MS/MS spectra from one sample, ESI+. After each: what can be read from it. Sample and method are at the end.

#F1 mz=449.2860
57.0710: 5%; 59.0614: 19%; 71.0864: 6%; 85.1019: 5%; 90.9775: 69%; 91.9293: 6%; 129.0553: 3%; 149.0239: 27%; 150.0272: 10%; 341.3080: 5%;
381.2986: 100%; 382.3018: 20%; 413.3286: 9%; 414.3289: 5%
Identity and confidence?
Low-mass fragments fit 85.1019 C6H13+, 71.0864 C5H11+, 59.0614 C2H7N2+, 57.0710 C4H9+. Observed at 6.7 min.

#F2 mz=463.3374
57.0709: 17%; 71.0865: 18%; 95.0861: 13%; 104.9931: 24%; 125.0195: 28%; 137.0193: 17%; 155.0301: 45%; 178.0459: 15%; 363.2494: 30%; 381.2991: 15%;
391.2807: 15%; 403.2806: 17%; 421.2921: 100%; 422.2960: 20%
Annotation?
Ranked ion formulas (unconfirmed): C25H52O3PS+ (88% of fragment height). Precursor loses C3H6 to 421.2921. Low-mass fragments fit 95.0861 C7H11+, 71.0865 C5H11+, 57.0709 C4H9+. Observed at 6.7 min.

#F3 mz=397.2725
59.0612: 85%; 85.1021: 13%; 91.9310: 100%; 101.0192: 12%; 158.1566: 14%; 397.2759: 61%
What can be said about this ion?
Ion formula C21H42KO4+; adduct and structure open. Another ion of the same compound would help confirm this. Much of the strong signal is not assigned to this ion. Observed at 6.7 min.

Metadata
Organism or sample type: Homo sapiens
MS platform: Q-Exactive
Study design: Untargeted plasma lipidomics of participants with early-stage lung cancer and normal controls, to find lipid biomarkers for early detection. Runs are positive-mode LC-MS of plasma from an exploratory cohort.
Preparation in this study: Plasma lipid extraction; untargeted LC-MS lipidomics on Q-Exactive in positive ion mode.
Clinical group: early-stage lung cancer
Material: plasma
Method: positive mode LC-MS, Q-Exactive
Dataset: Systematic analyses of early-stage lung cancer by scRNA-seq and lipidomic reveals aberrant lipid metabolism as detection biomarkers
